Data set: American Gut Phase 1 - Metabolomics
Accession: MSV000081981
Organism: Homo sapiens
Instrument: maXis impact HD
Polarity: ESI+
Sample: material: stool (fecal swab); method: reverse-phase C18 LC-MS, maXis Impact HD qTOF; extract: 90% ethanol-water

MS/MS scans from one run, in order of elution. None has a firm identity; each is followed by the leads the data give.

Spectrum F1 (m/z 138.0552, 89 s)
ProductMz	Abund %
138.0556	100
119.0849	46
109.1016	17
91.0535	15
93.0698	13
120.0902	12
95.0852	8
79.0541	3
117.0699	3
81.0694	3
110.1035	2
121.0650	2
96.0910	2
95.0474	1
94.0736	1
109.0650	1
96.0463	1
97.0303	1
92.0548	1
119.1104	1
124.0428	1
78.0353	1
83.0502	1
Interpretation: Ion formula C7H8NO2+; adduct and structure open. A better scan would help confirm this.

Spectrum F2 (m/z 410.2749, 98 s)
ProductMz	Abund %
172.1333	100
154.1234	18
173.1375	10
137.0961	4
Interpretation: Ranked ion formulas (unconfirmed): C19H40NO8+ 0.76. Under C19H40NO8+: peaks explained: 172.1333 C9H18NO2+, 154.1234 C9H16NO+. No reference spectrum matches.

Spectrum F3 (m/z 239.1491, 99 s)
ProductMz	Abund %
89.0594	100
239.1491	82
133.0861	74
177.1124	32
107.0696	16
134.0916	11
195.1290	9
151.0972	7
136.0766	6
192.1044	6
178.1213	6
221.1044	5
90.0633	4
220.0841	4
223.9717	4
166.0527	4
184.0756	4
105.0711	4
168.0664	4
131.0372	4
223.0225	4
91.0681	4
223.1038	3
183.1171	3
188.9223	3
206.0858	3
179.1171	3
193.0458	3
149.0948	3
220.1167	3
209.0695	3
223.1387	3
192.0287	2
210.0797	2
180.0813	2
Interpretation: [M+H]+ of C10H22O6, probably pentaethylene glycol, OCCOCCOCCOCCOCCO. Likely class: Organooxygen compounds. A better scan would help confirm this. Estimated probability 0.86.
Chance of each structure for C10H22O6 [M+H]+: pentaethylene glycol, OCCOCCOCCOCCOCCO 0.86; none of these 0.14
Peak assignments: 239.1491 = C10H23O6+ precursor; 177.1124 = C8H17O4+ (piece *CCOCCOCCOCCO); 151.0972 = C6H15O4+ (piece *OCCOCCOCCO); 133.0861 = C6H13O3+ (piece *CCOCCOCCO); 107.0696 = C4H11O3+ (piece *OCCOCCO); 89.0594 = C4H9O2+ (piece *CCOCCO)

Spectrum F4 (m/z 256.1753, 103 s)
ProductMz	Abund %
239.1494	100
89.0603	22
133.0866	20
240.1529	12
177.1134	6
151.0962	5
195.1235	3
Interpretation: [M+NH4]+ of C10H22O6, probably pentaethylene glycol, OCCOCCOCCOCCOCCO. Likely class: Organooxygen compounds. Estimated probability 0.76.
Chance of each structure for C10H22O6 [M+NH4]+: pentaethylene glycol, OCCOCCOCCOCCOCCO 0.76; none of these 0.24
Peak assignments: 239.1494 = C10H23O6+; 151.0962 = C6H15O4+ (piece *OCCOCCOCCO); 133.0866 = C6H13O3+ (piece *CCOCCOCCO); 89.0603 = C4H9O2+ (piece *CCOCCO)

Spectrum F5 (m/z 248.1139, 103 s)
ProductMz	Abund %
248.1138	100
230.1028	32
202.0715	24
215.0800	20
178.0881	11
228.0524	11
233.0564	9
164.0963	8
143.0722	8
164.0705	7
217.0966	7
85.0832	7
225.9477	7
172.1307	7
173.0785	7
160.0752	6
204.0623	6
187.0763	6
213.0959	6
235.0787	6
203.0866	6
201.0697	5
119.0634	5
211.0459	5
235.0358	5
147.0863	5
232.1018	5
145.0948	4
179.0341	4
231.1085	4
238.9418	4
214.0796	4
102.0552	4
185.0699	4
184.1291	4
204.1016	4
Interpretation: Neutral losses: H2O to 230.1028, C2H6O to 202.0715, C6H10O4 to 102.0552. By mass alone: 102.0552 C4H8NO2+. No confident formula. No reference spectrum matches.

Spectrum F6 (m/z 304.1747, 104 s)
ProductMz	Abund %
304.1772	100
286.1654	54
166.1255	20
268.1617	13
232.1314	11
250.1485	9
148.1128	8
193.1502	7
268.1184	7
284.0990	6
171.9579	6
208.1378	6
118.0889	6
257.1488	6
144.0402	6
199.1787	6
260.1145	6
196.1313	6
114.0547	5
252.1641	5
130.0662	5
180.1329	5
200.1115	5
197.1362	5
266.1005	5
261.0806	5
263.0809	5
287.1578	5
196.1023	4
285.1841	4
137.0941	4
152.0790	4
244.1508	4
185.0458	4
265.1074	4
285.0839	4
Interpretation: Ion formula probably C14H26NO6+. A better scan would help confirm this.

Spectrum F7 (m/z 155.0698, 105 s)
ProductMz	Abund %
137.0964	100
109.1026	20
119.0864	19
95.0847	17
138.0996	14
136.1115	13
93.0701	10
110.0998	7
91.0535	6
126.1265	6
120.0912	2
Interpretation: By mass alone: 93.0701 C7H9+. No confident formula. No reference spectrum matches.

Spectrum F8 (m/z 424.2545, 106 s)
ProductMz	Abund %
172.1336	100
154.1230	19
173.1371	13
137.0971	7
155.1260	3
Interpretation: By mass alone: 172.1336 C9H18NO2+, 154.1230 C9H16NO+. Ranked ion formulas (unconfirmed): C19H38NO9+ 0.48. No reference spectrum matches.

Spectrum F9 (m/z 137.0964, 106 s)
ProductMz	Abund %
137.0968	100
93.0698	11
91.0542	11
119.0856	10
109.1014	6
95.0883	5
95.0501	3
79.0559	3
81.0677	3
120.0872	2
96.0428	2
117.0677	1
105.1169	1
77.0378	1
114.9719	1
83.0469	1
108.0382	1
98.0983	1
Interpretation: Ion formula C9H13O+; adduct and structure open. A better scan would help confirm this. Estimated probability 0.95.
Chance of each structure for C9H12O [M+H]+: 4-ethenylcyclohexene-1-carbaldehyde, C=CC1CC=C(C=O)CC1 0.07; cycloocta-1,5-diene-1-carbaldehyde, O=CC1=CCCC=CCC1 0.04; 2-cyclopropyl-3-methylcyclopent-2-en-1-one, CC1=C(C2CC2)C(=O)CC1 0.03; none of these 0.86
Peak assignments: 137.0968 = C9H13O+ precursor; 119.0856 = C9H11+; 109.1014 = C8H13+; 95.0501 = C6H7O+; 93.0698 = C7H9+; 91.0542 = C7H7+; 77.0378 = C6H5+

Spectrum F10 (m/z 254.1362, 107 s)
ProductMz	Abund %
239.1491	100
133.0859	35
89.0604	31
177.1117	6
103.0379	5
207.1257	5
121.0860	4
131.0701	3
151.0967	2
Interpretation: Ion formula probably C11H21NNaO4+. This ion alone may not settle the call. Some main peaks are unassigned, so the spectrum may be mixed.

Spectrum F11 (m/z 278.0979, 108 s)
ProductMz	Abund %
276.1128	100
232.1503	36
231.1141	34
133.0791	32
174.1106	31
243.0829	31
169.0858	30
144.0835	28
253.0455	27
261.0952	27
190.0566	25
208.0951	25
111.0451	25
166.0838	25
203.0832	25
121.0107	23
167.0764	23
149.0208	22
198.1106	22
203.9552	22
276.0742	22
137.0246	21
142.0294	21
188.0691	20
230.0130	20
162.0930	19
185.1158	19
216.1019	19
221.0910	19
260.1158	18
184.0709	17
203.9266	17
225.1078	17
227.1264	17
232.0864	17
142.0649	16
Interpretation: By mass alone: 142.0649 C10H8N+. No confident formula. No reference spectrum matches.

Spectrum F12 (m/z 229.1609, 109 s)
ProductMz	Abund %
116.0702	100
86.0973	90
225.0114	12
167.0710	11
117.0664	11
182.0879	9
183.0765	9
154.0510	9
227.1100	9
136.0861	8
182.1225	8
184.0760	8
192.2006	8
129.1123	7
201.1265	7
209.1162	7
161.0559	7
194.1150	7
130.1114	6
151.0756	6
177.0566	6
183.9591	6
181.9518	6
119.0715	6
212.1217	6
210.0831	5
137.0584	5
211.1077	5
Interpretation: No confident formula. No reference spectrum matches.

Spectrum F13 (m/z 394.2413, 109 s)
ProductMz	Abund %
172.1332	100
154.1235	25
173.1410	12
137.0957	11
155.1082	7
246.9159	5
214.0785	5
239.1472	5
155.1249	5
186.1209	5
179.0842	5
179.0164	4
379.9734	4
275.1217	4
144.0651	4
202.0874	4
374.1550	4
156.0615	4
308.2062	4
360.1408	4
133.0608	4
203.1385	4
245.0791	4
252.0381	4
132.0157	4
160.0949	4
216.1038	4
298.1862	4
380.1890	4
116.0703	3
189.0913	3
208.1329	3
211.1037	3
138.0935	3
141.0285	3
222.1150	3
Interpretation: Ranked ion formulas (unconfirmed): C22H36NO3S+ 0.52. If right, neutral C22H35NO3S, [M+H]+. Under C22H36NO3S+: main product ions: 239.1472 C14H23OS+, 179.0164 C9H7O2S+, 172.1332 C9H18NO2+, 154.1235 C9H16NO+, 137.0957 C9H13O+. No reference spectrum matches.

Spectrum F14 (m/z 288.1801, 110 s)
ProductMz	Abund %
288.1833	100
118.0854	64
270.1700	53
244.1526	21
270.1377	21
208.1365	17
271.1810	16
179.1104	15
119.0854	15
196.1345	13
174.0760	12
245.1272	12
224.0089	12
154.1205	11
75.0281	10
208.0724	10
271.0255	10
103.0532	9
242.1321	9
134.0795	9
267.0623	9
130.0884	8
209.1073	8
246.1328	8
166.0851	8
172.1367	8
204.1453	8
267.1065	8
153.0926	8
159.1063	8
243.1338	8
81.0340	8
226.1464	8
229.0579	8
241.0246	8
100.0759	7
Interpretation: Neutral losses: H2O to 270.1700, C3H6 to 246.1328. By mass alone: 100.0759 C5H10NO+, 81.0340 C5H5O+. No confident formula. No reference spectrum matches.

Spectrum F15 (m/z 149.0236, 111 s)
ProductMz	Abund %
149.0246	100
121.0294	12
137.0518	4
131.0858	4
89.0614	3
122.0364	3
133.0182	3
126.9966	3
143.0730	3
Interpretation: Ion formula probably C8H5O3+.

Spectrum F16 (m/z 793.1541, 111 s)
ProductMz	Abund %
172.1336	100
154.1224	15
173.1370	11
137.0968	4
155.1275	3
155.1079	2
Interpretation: By mass alone: 172.1336 C9H18NO2+, 154.1224 C9H16NO+. No confident formula. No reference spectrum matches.
